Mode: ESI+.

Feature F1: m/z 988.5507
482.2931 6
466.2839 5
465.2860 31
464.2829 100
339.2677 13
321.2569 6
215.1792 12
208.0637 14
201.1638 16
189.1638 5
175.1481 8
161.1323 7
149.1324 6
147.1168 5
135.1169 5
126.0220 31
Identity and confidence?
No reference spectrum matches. No confident formula. By mass alone: 161.1323 C12H17+, 149.1324 C11H17+. It comes off at 240 s.

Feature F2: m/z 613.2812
498.2885 19 C23H48NO6S2+
481.2811 11
480.2779 33 C22H42NO10+
464.2689 7
463.2704 34
462.2671 100 C22H40NO9+
338.2551 14
337.2518 52
320.2447 7
319.2413 24
227.1781 7 C17H23+
227.1430 17 C16H19O+
213.1637 8 C16H21+
209.1324 17
208.0638 15 C7H14NO4S+
199.1483 8 C15H19+
159.1167 7 C12H15+
126.0220 42 C2H8NO3S+
Which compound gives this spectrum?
Tentatively 3-Sulfocholyltaurine, CC(CCC(=O)NCCS(=O)(=O)O)C1CCC2C3C(O)CC4CC(OS(=O)(=O)O)CCC4(C)C3CC(O)C12C or a related isomer (C26H45NO10S2, [M+NH4]+). Likely class: Steroids and steroid derivatives. It comes off at 197 s.
Structure candidates for C26H45NO10S2 [M+NH4]+, most likely first: 3-Sulfocholyltaurine, CC(CCC(=O)NCCS(=O)(=O)O)C1CCC2C3C(O)CC4CC(OS(=O)(=O)O)CCC4(C)C3CC(O)C12C (0.28) | CC(CCC(=O)NCCS(=O)(=O)O)C1CCC2C3C(OS(=O)(=O)O)CC4CC(O)CCC4(C)C3CC(O)C12C (0.14) | CC(CCC(=O)NCCS(=O)(=O)O)C1CCC2C3C(O)CC4CC(O)CCC4(C)C3CC(OS(=O)(=O)O)C12C (in silico) (0.03) | something else (0.55)

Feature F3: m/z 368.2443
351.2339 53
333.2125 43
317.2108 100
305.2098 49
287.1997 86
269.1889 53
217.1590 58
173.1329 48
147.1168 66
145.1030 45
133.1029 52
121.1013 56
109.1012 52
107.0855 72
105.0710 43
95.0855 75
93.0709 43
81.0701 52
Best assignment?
The ion is C20H34NO5+. This scan alone may not settle the call. It comes off at 258 s.

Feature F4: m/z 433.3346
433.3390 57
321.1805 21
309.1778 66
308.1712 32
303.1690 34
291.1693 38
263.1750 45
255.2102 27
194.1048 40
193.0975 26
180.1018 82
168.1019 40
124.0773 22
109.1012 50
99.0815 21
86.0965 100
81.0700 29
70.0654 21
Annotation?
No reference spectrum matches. No confident formula. By mass alone: 109.1012 C8H13+, 99.0815 C6H11O+, 86.0965 C5H12N+, 81.0700 C6H9+, 70.0654 C4H8N+. It comes off at 193 s.

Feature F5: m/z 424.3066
389.2686 33 C24H37O4+
373.2731 20
372.2613 20
371.2580 64 C24H35O3+
355.2622 25
354.2507 30
353.2473 100 C24H33O2+
336.2398 15
335.2365 43 C24H31O+
189.1276 12 C13H17O+
159.1168 18 C12H15+
147.1169 17 C11H15+
145.1013 13 C11H13+
135.1169 12 C10H15+
121.1012 11 C9H13+
107.0855 13 C8H11+
95.0854 16 C7H11+
81.0691 12 C6H9+
What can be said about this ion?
[M+NH4]+ of C24H38O5; probably CC(CCC(=O)O)C1CCC2C3C(=O)C(O)C4CC(O)CCC4(C)C3CCC12C or a near isomer. Likely class: Steroids and steroid derivatives. It comes off at 257 s.
Structure candidates for C24H38O5 [M+NH4]+, most likely first: CC(CCC(=O)O)C1CCC2C3C(=O)C(O)C4CC(O)CCC4(C)C3CCC12C (0.14) | something else (0.86)

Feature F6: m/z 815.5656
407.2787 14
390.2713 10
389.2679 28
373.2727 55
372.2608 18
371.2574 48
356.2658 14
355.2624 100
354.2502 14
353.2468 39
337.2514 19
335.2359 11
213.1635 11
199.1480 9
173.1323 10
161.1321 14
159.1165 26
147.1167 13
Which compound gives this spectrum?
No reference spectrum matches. No confident formula. By mass alone: 173.1323 C13H17+, 161.1321 C12H17+, 159.1165 C12H15+, 147.1167 C11H15+. It comes off at 245 s.

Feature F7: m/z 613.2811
498.2885 17 C23H48NO6S2+
481.2812 13
480.2780 40 C22H42NO10+
464.2688 7
463.2705 34
462.2672 100 C22H40NO9+
338.2552 15
337.2519 51
320.2447 6
319.2414 25
227.1782 7 C17H23+
227.1430 18 C16H19O+
213.1636 8 C16H21+
209.1325 17
208.0638 14 C7H14NO4S+
199.1483 8 C15H19+
159.1167 9 C12H15+
126.0220 42 C2H8NO3S+
Annotation?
Tentatively 3-Sulfocholyltaurine, CC(CCC(=O)NCCS(=O)(=O)O)C1CCC2C3C(O)CC4CC(OS(=O)(=O)O)CCC4(C)C3CC(O)C12C or a related isomer (C26H45NO10S2, [M+NH4]+). Likely class: Steroids and steroid derivatives. It comes off at 207 s.
Structure candidates for C26H45NO10S2 [M+NH4]+, most likely first: 3-Sulfocholyltaurine, CC(CCC(=O)NCCS(=O)(=O)O)C1CCC2C3C(O)CC4CC(OS(=O)(=O)O)CCC4(C)C3CC(O)C12C (0.28) | CC(CCC(=O)NCCS(=O)(=O)O)C1CCC2C3C(OS(=O)(=O)O)CC4CC(O)CCC4(C)C3CC(O)C12C (0.14) | CC(CCC(=O)NCCS(=O)(=O)O)C1CCC2C3C(O)CC4CC(O)CCC4(C)C3CC(OS(=O)(=O)O)C12C (in silico) (0.03) | something else (0.55)

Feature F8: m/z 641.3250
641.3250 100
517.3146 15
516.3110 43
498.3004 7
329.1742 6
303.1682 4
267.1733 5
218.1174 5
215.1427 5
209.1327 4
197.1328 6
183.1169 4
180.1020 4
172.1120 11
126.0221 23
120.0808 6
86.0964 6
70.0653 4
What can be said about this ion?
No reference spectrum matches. Tentative formulas, best first: C31H49N2O12+ 0.10. By mass alone: 172.1120 C12H14N+, 120.0808 C8H10N+, 86.0964 C5H12N+, 70.0653 C4H8N+. It comes off at 208 s.

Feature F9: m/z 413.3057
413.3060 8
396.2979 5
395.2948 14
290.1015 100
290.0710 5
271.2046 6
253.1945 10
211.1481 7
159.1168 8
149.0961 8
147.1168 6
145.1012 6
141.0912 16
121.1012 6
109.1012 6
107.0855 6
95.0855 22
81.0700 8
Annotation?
The ion is C27H41O3+. Some main peaks are unassigned, so the spectrum may be mixed. It comes off at 218 s.

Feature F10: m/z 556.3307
520.3104 21 C29H46NO5S+
503.3023 36
502.2989 100 C29H44NO4S+
377.2839 58 C27H37O+
349.2888 31 C26H37+
279.2102 22 C21H27+
268.2133 22
267.2102 89 C20H27+
253.1948 25 C19H25+
251.1791 17 C19H23+
173.1326 20 C13H17+
159.1168 43 C12H15+
157.1012 21 C12H13+
145.1013 32 C11H13+
126.0221 24 C2H8NO3S+
109.1013 23 C8H13+
107.0856 21 C8H11+
95.0855 26 C7H11+
Best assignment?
Likely formula C29H49NO7S ([M+H]+, ion C29H50NO7S+). Likely class: Steroids and steroid derivatives. It comes off at 247 s.

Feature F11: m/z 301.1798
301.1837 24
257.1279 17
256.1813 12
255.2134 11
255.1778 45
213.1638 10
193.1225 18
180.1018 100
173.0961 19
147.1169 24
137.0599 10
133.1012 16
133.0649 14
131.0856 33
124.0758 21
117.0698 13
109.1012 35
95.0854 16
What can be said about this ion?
Best ion formula, uncertain: C19H25O3+. This ion alone may not settle the call. It comes off at 235 s.

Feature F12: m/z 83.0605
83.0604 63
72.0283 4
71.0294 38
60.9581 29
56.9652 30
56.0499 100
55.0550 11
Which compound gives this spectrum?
The ion is C4H7N2+. This scan alone may not settle the call. It comes off at 255 s.

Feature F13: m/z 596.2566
480.2778 13 C22H42NO10+
470.2641 12
463.2704 36
462.2671 100 C22H40NO9+
346.1809 16
345.1789 32
338.2550 21
337.2518 72 C24H33O+
320.2447 11
319.2413 36 C24H31+
227.1782 13 C17H23+
227.1430 29 C16H19O+
213.1637 15 C16H21+
209.1324 33 C16H17+
208.0637 25 C7H14NO4S+
199.1483 17 C15H19+
159.1166 15 C12H15+
126.0220 88 C2H8NO3S+
What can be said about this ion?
Tentatively 3-Sulfocholyltaurine, CC(CCC(=O)NCCS(=O)(=O)O)C1CCC2C3C(O)CC4CC(OS(=O)(=O)O)CCC4(C)C3CC(O)C12C or a related isomer (C26H45NO10S2, [M+H]+). Likely class: Steroids and steroid derivatives. It comes off at 203 s.
Structure candidates for C26H45NO10S2 [M+H]+, most likely first: 3-Sulfocholyltaurine, CC(CCC(=O)NCCS(=O)(=O)O)C1CCC2C3C(O)CC4CC(OS(=O)(=O)O)CCC4(C)C3CC(O)C12C (0.40) | CC(CCC(=O)NCCS(=O)(=O)O)C1CCC2C3C(OS(=O)(=O)O)CC4CC(O)CCC4(C)C3CC(O)C12C (0.13) | CC(CCC(=O)NCCS(=O)(=O)O)C1CCC2C3C(OS(=O)(=O)O)C(O)C4CC(O)CCC4(C)C3CCC12C (0.06) | something else (0.41)

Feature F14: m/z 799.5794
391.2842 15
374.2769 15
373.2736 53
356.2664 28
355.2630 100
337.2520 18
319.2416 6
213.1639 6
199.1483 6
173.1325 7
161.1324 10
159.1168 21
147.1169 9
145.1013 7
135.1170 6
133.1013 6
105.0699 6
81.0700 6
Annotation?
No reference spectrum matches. No confident formula. By mass alone: 173.1325 C13H17+, 161.1324 C12H17+, 159.1168 C12H15+, 147.1169 C11H15+, 145.1013 C11H13+, 135.1170 C10H15+, 133.1013 C10H13+, 105.0699 C8H9+, 81.0700 C6H9+. It comes off at 249 s.

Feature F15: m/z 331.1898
331.1896 54 C20H27O4+ (precursor)
314.1742 31
313.1791 8 C20H25O3+
286.1873 10
285.1840 40 C19H25O2+
268.1770 27
267.1736 100 C19H23O+
249.1634 12 C19H21+
212.1151 10
211.1451 8
211.1117 50 C15H15O+
209.1325 15 C16H17+
187.1118 9 C13H15O+
173.0960 10 C12H13O+
161.0959 13 C11H13O+
147.0804 9 C10H11O+
95.0854 8 C7H11+
75.0442 7 C3H7O2+
Identity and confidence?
Tentatively 15-Hydroxy-7-oxodehydroabietic acid, CC(C)(O)c1ccc2c(c1)C(=O)CC1C(C)(C(=O)O)CCCC21C or a related isomer (C20H26O4, [M+H]+). Likely class: Prenol lipids. It comes off at 207 s.
Structure candidates for C20H26O4 [M+H]+, most likely first: 15-Hydroxy-7-oxodehydroabietic acid, CC(C)(O)c1ccc2c(c1)C(=O)CC1C(C)(C(=O)O)CCCC21C (0.24) | C=C(CO)c1ccc2c(c1)C(O)CC1C(C)(C(=O)O)CCCC21C (0.12) | something else (0.64)

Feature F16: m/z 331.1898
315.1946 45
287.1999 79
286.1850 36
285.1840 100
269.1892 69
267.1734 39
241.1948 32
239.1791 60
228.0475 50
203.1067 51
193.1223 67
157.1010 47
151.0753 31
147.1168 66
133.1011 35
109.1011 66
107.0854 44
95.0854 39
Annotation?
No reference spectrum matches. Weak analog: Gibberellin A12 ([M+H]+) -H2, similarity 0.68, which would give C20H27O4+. Tentative formulas, best first: C20H27O4+ 0.87. If C20H27O4+: peaks explained: 287.1999 C19H27O2+, 285.1840 C19H25O2+, 269.1892 C19H25O+, 267.1734 C19H23O+, 241.1948 C18H25+, 239.1791 C18H23+, 203.1067 C13H15O2+, 193.1223 C12H17O2+, 157.1010 C12H13+, 151.0753 C9H11O2+, 147.1168 C11H15+, 133.1011 C10H13+, 109.1011 C8H13+, 107.0854 C8H11+, 95.0854 C7H11+. Mass differences fit CO2 to 287.1999, CH2O2 to 285.1840, CH2O2 + H2O to 267.1734. It comes off at 234 s.

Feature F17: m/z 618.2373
538.2817 4 C26H45NNaO7S+
521.2751 9
520.2706 22 C26H43NNaO6S+
503.2626 6
502.2601 15
485.2521 5
484.2493 15
396.2595 7
395.2559 24
337.2517 5
148.0040 100
136.0758 6 C8H10NO+
120.0823 6
86.0965 15 C5H12N+
72.0811 7 C4H10N+
70.0654 12 C4H8N+
What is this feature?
Tentatively 3-Sulfocholyltaurine, CC(CCC(=O)NCCS(=O)(=O)O)C1CCC2C3C(O)CC4CC(OS(=O)(=O)O)CCC4(C)C3CC(O)C12C or a related isomer (C26H45NO10S2, [M+Na]+). Likely class: Steroids and steroid derivatives. It comes off at 203 s.
Structure candidates for C26H45NO10S2 [M+Na]+, most likely first: 3-Sulfocholyltaurine, CC(CCC(=O)NCCS(=O)(=O)O)C1CCC2C3C(O)CC4CC(OS(=O)(=O)O)CCC4(C)C3CC(O)C12C (0.14) | CC(CCC(=O)NCCS(=O)(=O)O)C1CCC2C3C(OS(=O)(=O)O)CC4CC(O)CCC4(C)C3CC(O)C12C (0.09) | CC(CCC(=O)NCCS(=O)(=O)O)C1CCC2C3C(OS(=O)(=O)O)C(O)C4CC(O)CCC4(C)C3CCC12C (0.07) | something else (0.70)

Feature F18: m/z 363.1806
347.1847 34
345.1696 30 C20H25O5+
329.1794 41
327.1603 21 C20H23O4+
317.1746 20 C19H25O4+
301.1800 26 C19H25O3+
283.1689 22 C19H23O2+
281.1528 48 C19H21O2+
272.2577 33
238.1072 37
201.0912 25 C13H13O2+
159.0439 23 C10H7O2+
126.0221 33
109.1012 20 C8H13+
107.0855 23 C8H11+
95.0854 23 C7H11+
91.0541 100 C7H7+
58.0655 24
Which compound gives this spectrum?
Likely formula C20H26O6 ([M+H]+, ion C20H27O6+). It comes off at 206 s.

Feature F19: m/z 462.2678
462.2678 24 C26H40NO4S+ (precursor)
337.2518 41 C24H33O+
319.2415 28 C24H31+
227.1430 24 C16H19O+
213.1638 14 C16H21+
209.1324 28 C16H17+
208.0638 23 C7H14NO4S+
201.1642 13 C15H21+
199.1483 28 C15H19+
185.1326 14 C14H17+
161.1324 18 C12H17+
159.1167 29 C12H15+
147.1168 12 C11H15+
145.1013 14 C11H13+
133.1013 14 C10H13+
126.0220 100 C2H8NO3S+
107.0855 14 C8H11+
81.0700 17 C6H9+
What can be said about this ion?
Best ion formula, uncertain: C26H40NO4S+. It comes off at 211 s.

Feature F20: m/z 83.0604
83.0605 56 C4H7N2+ (precursor)
80.0353 8
74.0970 5
72.0287 8
71.0293 30
60.9581 23
56.9652 23
56.0499 100 C3H6N+
55.0547 16
Best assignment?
[M+H]+ of C4H6N2; best candidate, uncertain: Fomepizole, Cc1cn[nH]c1. Likely class: Azoles. It comes off at 216 s.
Structure candidates for C4H6N2 [M+H]+, most likely first: Fomepizole, Cc1cn[nH]c1 (0.67) | 4-methylimidazole, Cc1cnc[nH]1 (0.07) | something else (0.26)

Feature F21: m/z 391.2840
373.2733 30 C24H37O3+
356.2661 34
355.2627 100 C24H35O2+
337.2517 26 C24H33O+
309.2563 16 C23H33+
213.1636 13 C16H21+
161.1323 18 C12H17+
159.1167 18 C12H15+
149.0233 57 C8H5O3+
147.1168 21 C11H15+
145.1012 13 C11H13+
135.1169 19 C10H15+
133.1012 13 C10H13+
121.1012 11 C9H13+
119.0855 13 C9H11+
107.0854 19 C8H11+
95.0854 13 C7H11+
81.0699 17 C6H9+
Best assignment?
[M+H]+ of C24H38O4; probably 12-Ketolithocholic acid, CC(CCC(=O)O)C1CCC2C3CCC4CC(O)CCC4(C)C3CC(=O)C12C or a near isomer. Likely class: Steroids and steroid derivatives. It comes off at 228 s.
Structure candidates for C24H38O4 [M+H]+, most likely first: 12-Ketolithocholic acid, CC(CCC(=O)O)C1CCC2C3CCC4CC(O)CCC4(C)C3CC(=O)C12C (0.28) | 3beta-Hydroxy-11-oxo-5beta-cholan-24-oic Acid, CC(CCC(=O)O)C1CCC2C3CCC4CC(O)CCC4(C)C3C(=O)CC12C (0.12) | 3alpha,7beta-Dihydroxy-5beta-chol-22-en-24-oic Acid, CC(C=CC(=O)O)C1CCC2C3C(O)CC4CC(O)CCC4(C)C3CCC12C (0.06) | 7beta-Hydroxy-12-oxo-5beta-cholan-24-oic Acid, CC(CCC(=O)O)C1CCC2C3C(O)CC4CCCCC4(C)C3CC(=O)C12C (0.05) | something else (0.49)

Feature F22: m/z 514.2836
496.2726 13 C26H42NO6S+
479.2657 11
478.2621 27 C26H40NO5S+
462.2669 11
371.2578 9 C24H35O3+
354.2506 11
353.2471 39 C24H33O2+
336.2396 10
335.2361 33 C24H31O+
317.2255 10 C24H29+
227.1429 12 C16H19O+
213.1638 12 C16H21+
209.1324 10 C16H17+
208.0638 16 C7H14NO4S+
199.1483 12 C15H19+
159.1167 11 C12H15+
133.1012 9 C10H13+
126.0220 100 C2H8NO3S+
Annotation?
[M+H]+ of C26H43NO7S; best candidate, uncertain: 7-oxo-taurodeoxycholate, CC(CCC(=O)NCCS(=O)(=O)O)C1CCC2C3C(=O)CC4CC(O)CCC4(C)C3CC(O)C12C. Likely class: Steroids and steroid derivatives. It comes off at 196 s.
Structure candidates for C26H43NO7S [M+H]+, most likely first: 7-oxo-taurodeoxycholate, CC(CCC(=O)NCCS(=O)(=O)O)C1CCC2C3C(=O)CC4CC(O)CCC4(C)C3CC(O)C12C (0.51) | something else (0.49)

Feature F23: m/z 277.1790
277.1788 100 C17H25O3+ (precursor)
259.1362 32
241.1216 14
232.1775 15
231.1776 62
231.1411 48
213.1638 29 C16H21+
189.0913 12 C12H13O2+
173.1324 14 C13H17+
165.0909 14 C10H13O2+
139.1135 12
123.0805 49 C8H11O+
121.1012 36 C9H13+
109.0649 26 C7H9O+
97.0647 11 C6H9O+
95.0854 24 C7H11+
93.0698 13 C7H9+
81.0699 14 C6H9+
What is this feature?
The ion is C17H25O3+. It comes off at 221 s.

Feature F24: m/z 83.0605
83.0604 70 C4H7N2+ (precursor)
80.0352 8
72.0286 8
71.0293 17
60.9581 17
56.9652 20
56.0499 100 C3H6N+
55.0546 16
What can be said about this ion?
[M+H]+ of C4H6N2; best candidate, uncertain: Fomepizole, Cc1cn[nH]c1. Likely class: Azoles. It comes off at 244 s.
Structure candidates for C4H6N2 [M+H]+, most likely first: Fomepizole, Cc1cn[nH]c1 (0.67) | 4-methylimidazole, Cc1cnc[nH]1 (0.07) | something else (0.26)

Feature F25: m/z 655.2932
480.2773 23
463.2710 35
462.2674 100
338.2546 15
337.2520 45
320.2459 7
319.2415 23
227.1432 16 C16H19O+
213.1635 10 C16H21+
209.1327 17
208.0640 11 C7H14NO4S+
180.1018 10 C10H14NO2+
136.0758 12 C8H10NO+
126.0221 41 C2H8NO3S+
120.0810 9 C8H10N+
86.0965 33 C5H12N+
72.0810 12 C4H10N+
70.0654 27 C4H8N+
Identity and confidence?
Likely formula C28H47NO11S2 ([M+NH4]+, ion C28H51N2O11S2+). It comes off at 197 s.

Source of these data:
Sample origin: Mus musculus
Instrument: Q Exactive
Study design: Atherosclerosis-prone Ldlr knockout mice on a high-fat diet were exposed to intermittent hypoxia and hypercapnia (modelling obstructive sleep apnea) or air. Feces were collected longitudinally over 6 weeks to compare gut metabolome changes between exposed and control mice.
Method: RPLC positive mode Q Exactive
Medium: high-fat diet
Material: feces
Time: age 14 weeks
Treatment: intermittent hypoxia and hypercapnia
Genotype: Ldlr knockout
Health: obstructive sleep apnea model
Dataset: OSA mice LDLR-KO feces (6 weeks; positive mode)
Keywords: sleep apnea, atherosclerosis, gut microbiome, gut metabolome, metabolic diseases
